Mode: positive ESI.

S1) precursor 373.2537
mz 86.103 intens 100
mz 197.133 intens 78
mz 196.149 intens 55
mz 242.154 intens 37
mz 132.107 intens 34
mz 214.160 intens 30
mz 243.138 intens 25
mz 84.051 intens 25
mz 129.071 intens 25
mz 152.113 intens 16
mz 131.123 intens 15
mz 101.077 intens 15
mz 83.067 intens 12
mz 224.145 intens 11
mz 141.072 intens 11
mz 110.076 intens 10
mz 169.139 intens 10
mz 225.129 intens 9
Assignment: Fragments with one fitting formula: 141.072 C11H9+, 129.071 C10H9+. RT = 3.4 min

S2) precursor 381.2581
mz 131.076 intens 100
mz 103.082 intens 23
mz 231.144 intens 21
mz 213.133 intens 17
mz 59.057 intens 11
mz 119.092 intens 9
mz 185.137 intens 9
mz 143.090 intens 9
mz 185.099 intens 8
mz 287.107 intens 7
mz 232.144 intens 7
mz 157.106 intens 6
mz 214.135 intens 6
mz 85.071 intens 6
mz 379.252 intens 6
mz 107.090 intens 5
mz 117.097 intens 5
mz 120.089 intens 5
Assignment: Formula candidates: C21H37N2O2S+ 0.10. RT = 4.5 min

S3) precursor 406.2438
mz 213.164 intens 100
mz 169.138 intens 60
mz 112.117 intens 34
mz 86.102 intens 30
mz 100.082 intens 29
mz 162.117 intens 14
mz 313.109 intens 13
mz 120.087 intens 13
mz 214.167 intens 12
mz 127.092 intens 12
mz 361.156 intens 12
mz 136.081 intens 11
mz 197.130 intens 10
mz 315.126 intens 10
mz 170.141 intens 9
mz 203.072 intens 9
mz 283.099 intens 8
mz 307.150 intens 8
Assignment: Ion formula probably C17H37NNaO8+. This ion alone may not settle the call. Much of the strong signal is not assigned to this ion. RT = 4.2 min

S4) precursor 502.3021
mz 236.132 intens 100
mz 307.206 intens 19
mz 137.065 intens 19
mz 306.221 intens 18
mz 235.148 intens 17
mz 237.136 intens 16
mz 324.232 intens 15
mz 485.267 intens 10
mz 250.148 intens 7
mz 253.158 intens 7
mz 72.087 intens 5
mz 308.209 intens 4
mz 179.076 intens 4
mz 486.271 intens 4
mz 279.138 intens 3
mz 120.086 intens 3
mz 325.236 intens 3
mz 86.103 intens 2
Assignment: Formula candidates: C29H44NO4S+ 0.17. RT = 3.6 min

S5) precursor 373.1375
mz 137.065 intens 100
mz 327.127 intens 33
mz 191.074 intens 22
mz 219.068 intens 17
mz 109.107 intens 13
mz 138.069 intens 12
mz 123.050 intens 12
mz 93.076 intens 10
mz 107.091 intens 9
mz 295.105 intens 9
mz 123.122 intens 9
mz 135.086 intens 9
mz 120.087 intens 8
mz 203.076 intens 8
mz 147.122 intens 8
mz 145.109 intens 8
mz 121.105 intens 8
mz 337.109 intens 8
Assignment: Probably not a sample metabolite as such: calcium adduct ion, CaC12H29O10+. RT = 4.1 min

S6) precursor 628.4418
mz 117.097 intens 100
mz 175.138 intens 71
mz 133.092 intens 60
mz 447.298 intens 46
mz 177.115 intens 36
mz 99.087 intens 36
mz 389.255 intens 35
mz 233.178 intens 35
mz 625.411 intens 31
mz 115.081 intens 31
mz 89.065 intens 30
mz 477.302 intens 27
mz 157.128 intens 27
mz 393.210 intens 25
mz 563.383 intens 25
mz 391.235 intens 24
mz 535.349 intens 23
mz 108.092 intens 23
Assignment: Likely siloxane background ion. A better scan would help confirm this. RT = 9.0 min

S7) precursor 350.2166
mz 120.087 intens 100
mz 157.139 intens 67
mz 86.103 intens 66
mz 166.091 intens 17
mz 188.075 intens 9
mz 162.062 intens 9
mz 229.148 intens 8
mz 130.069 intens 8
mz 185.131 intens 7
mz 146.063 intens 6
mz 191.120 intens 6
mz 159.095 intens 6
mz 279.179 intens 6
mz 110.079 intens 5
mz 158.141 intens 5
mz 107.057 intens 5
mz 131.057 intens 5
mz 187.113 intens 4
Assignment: Ion formula probably C20H32NO2S+. A better scan would help confirm this. Much of the strong signal is not assigned to this ion. RT = 3.7 min

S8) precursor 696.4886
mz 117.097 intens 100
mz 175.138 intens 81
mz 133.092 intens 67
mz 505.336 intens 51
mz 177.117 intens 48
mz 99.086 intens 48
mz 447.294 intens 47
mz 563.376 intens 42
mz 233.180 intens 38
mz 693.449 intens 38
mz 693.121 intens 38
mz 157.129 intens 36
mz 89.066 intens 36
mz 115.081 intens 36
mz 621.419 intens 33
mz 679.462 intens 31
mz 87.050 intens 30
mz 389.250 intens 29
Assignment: Neutral losses: NH3 to 679.462. RT = 9.3 min

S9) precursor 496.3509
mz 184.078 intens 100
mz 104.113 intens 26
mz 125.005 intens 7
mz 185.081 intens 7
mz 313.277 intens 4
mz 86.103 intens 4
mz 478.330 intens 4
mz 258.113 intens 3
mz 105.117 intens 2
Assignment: Formula candidates: C24H50NO9+ 0.34; C28H50NO4S+ 0.08. RT = 6.6 min

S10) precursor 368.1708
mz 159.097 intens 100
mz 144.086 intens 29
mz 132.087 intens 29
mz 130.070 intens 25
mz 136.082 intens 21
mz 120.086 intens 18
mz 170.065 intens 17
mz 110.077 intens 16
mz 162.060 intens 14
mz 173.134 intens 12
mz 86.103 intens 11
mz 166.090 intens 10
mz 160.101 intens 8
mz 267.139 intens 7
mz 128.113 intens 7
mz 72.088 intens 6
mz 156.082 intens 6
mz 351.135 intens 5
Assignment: Fragments with one fitting formula: 173.134 C13H17+, 156.082 C11H10N+. RT = 3.3 min

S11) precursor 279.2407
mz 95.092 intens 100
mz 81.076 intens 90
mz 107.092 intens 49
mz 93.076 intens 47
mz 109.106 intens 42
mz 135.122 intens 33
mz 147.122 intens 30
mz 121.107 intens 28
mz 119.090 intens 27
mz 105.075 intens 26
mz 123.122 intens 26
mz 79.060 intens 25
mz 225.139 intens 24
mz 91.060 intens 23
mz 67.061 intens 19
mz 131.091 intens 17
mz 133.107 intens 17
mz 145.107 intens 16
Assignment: Not annotated. RT = 5.8 min

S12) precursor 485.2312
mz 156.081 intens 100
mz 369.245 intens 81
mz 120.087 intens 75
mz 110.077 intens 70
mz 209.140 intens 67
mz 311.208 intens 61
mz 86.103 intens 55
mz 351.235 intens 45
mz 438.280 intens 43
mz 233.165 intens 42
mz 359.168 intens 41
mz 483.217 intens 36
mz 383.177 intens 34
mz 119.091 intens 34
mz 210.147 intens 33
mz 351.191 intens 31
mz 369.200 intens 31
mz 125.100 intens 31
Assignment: Ion formula probably C24H38O8P+. A better scan would help confirm this. RT = 4.6 min

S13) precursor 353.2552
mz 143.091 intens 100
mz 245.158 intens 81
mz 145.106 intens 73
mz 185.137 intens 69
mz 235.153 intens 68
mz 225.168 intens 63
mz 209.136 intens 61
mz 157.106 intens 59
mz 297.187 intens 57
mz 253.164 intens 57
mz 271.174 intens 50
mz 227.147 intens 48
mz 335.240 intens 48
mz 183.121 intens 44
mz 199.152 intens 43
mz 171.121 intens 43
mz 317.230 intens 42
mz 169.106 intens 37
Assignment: Formula candidates: C21H37O2S+ 0.24. RT = 5.2 min

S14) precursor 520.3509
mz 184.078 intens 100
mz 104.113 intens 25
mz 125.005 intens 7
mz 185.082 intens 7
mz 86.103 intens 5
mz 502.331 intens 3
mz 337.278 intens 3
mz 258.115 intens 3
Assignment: Formula candidates: C26H50NO9+ 0.24. RT = 6.5 min

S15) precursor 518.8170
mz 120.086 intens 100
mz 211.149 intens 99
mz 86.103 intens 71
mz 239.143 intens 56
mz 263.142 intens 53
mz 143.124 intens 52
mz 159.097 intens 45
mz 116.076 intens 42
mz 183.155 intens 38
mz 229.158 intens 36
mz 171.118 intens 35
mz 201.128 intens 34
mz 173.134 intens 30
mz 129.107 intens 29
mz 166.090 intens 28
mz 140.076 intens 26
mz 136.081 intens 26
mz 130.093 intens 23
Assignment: Fragments with one fitting formula: 173.134 C13H17+, 171.118 C13H15+. RT = 3.8 min

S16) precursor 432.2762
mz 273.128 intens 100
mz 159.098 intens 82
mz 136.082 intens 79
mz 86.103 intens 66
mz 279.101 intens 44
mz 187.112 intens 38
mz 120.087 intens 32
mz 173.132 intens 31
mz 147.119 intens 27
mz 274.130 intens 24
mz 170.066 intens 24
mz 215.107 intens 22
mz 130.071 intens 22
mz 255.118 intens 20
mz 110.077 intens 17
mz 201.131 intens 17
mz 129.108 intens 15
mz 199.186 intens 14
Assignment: Fragments with one fitting formula: 147.119 C11H15+. RT = 3.8 min

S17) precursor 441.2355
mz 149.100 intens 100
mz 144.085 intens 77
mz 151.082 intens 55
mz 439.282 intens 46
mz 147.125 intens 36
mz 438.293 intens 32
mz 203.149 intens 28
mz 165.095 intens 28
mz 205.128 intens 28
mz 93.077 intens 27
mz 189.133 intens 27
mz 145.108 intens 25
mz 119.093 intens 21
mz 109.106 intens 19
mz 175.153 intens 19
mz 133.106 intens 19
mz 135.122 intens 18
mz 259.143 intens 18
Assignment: Fragments with one fitting formula: 147.125 C5H15N4O+, 145.108 C5H13N4O+. RT = 7.0 min

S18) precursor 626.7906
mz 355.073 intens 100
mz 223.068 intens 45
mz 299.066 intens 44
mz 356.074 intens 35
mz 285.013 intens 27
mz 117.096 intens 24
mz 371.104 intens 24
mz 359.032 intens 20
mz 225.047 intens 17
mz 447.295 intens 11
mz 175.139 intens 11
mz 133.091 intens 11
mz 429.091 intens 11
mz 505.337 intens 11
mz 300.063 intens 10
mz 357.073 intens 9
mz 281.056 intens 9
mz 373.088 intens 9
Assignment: Likely siloxane background ion. RT = 9.1 min

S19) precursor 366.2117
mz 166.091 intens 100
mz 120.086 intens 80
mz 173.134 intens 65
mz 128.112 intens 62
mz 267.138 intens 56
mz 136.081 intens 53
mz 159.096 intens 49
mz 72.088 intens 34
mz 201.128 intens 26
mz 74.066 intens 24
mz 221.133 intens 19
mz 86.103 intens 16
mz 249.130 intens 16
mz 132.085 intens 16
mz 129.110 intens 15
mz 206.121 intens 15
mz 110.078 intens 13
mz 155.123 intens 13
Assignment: Formula candidates: C20H32NO3S+ 0.32. Fragments with one fitting formula: 173.134 C13H17+. RT = 3.3 min

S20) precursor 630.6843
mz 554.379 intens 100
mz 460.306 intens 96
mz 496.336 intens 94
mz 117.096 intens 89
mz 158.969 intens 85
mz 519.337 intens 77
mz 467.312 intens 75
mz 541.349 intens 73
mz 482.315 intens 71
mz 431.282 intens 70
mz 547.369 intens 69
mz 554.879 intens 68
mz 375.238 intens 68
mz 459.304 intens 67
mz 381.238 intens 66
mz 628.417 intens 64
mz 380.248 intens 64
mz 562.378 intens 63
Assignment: Likely inorganic or metal-containing ion. A better scan would help confirm this. RT = 11.6 min

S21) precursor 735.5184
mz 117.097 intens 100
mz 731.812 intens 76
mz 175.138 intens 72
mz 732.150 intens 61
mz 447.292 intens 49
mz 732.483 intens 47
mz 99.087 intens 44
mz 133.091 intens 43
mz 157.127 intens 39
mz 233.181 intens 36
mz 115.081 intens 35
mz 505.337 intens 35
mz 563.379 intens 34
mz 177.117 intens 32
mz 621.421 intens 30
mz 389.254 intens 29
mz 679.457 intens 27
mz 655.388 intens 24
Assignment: Neutral losses: C4H8 to 679.457. RT = 9.7 min

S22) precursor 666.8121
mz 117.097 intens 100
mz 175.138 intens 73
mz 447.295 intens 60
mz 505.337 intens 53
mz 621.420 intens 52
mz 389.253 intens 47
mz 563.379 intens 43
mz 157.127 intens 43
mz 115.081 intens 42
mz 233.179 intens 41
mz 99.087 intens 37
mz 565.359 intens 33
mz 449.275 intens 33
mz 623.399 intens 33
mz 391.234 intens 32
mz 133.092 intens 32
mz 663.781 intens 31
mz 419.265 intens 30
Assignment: Likely inorganic or metal-containing ion. A better scan would help confirm this. RT = 10.1 min

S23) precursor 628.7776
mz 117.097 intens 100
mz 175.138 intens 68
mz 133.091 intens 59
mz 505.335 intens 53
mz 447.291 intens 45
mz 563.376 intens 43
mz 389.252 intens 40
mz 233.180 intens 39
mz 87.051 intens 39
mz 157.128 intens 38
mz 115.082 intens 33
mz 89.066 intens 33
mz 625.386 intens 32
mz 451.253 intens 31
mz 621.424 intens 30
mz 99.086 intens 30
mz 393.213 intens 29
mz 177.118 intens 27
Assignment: Likely siloxane background ion. A better scan would help confirm this. RT = 9.0 min

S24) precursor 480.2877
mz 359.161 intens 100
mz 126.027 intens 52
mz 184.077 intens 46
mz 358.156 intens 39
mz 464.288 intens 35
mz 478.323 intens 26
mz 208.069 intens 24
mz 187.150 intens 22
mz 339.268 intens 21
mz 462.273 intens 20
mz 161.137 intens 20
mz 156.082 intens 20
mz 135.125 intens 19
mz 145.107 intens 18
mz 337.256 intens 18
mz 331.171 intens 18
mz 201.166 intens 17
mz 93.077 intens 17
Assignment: Neutral losses: C2H8NO4P to 339.268. Fragments with one fitting formula: 156.082 C11H10N+. RT = 4.7 min

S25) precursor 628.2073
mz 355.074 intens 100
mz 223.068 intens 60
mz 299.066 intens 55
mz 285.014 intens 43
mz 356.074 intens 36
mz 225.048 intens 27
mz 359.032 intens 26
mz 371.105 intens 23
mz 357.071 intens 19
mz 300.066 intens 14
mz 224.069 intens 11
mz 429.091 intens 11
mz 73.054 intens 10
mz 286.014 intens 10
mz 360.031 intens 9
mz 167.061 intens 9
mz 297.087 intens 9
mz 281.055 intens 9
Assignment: Likely siloxane background ion. A better scan would help confirm this. RT = 9.1 min

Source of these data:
Organism or sample type: Mus musculus
Mass spectrometer: impact
Time: day 28 post-infection
Health: healthy
Treatment: uninfected control
Method: LC-MS C18 positive ESI, maXis Impact
Extract: 50% methanol
Latitude and longitude as deposited: 32.84 N, 117.26 W
Infection phase: post
Material: feces
